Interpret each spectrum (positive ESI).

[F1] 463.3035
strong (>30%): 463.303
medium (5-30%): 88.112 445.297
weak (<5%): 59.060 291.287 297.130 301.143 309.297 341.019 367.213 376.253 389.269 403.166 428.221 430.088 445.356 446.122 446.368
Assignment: Composition C25H44NaO6+; not identified further. This ion alone may not settle the call. Retention time: 97 s.

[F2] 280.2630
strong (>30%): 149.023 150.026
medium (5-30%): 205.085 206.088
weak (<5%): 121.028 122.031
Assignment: Ion formula probably C18H34NO+. This ion alone may not settle the call. Much of the strong signal is not assigned to this ion. Retention time: 85 s.

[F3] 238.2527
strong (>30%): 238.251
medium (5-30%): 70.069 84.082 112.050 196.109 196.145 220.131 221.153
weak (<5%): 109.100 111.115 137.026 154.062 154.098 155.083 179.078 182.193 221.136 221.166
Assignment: Likely formula C16H31N ([M+H]+, ion C16H32N+). Retention time: 74 s.

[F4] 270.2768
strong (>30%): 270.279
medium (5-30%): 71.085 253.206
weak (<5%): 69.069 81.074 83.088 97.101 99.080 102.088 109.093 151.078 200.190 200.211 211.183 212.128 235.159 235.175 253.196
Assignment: Small ions: 71.085 C5H11+, 69.069 C5H9+. Retention time: 108 s.

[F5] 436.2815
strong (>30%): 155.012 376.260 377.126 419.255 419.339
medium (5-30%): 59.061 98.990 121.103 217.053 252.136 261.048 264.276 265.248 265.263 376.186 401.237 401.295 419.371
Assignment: Neutral losses: NH3 to 419.255, C2H4O2 to 376.260. Retention time: 98 s.

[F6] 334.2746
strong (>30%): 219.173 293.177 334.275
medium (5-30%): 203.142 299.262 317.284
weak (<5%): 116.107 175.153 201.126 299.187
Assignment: Composition C21H36NO2+; not identified further. A better scan would help confirm this. Retention time: 103 s.
Peak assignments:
  116.107 C6H14NO+
  203.142 C14H19O+
  219.173 C15H23O+
  334.275 precursor

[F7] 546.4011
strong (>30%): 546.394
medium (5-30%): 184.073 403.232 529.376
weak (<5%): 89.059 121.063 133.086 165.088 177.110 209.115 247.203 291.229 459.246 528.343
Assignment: Neutral losses: NH3 to 529.376. Small ions: 133.086 C6H13O3+, 89.059 C4H9O2+. Retention time: 92 s.

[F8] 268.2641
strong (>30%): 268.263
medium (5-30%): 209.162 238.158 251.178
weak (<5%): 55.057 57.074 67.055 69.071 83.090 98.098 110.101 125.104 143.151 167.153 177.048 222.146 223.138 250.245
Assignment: Small ions: 69.071 C5H9+, 67.055 C5H7+. Retention time: 118 s.

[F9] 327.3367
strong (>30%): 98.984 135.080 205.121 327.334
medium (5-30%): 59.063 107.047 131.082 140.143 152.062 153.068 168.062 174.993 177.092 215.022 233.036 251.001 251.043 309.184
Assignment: Ion formula probably C20H43N2O+. This spectrum alone may not be enough to confirm it. Retention time: 86 s.

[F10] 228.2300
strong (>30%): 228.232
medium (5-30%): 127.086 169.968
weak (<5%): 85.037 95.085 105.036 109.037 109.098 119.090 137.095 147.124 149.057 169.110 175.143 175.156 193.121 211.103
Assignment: Not annotated. Retention time: 103 s.

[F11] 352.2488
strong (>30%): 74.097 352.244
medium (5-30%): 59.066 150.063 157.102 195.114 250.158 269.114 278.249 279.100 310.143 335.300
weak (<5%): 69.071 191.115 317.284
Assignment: Ranked ion formulas (unconfirmed): C20H34NO4+ (38% of fragment height). Neutral losses: C2H2O3 to 278.249. Small ions: 74.097 C4H12N+. Retention time: 93 s.

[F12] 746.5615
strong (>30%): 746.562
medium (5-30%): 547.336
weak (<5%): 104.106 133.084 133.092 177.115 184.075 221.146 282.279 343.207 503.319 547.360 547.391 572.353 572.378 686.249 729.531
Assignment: Ion formula probably C37H80NO13+. A better scan would help confirm this. Retention time: 113 s.

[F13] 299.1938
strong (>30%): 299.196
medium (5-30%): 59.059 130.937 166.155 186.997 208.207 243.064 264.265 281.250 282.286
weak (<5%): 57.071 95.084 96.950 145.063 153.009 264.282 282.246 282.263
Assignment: Small ions: 59.059 C2H7N2+. Retention time: 103 s.

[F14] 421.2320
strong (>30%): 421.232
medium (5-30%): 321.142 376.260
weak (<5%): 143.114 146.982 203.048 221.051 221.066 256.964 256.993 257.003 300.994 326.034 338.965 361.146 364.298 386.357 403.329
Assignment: Composition C18H39NaO7P+; not identified further. A better scan would help confirm this. Retention time: 72 s.

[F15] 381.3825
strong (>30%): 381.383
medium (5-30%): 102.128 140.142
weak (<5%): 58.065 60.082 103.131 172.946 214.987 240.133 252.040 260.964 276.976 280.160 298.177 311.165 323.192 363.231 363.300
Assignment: Small ions: 140.142 C9H18N+, 102.128 C6H16N+, 58.065 C3H8N+. Retention time: 94 s.

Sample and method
Organism or sample type: Mus musculus
Time: 24 weeks of age
Strain: C57BL/6
Treatment: high-fat diet, diet reversed to control
Material: sciatic nerve
Title: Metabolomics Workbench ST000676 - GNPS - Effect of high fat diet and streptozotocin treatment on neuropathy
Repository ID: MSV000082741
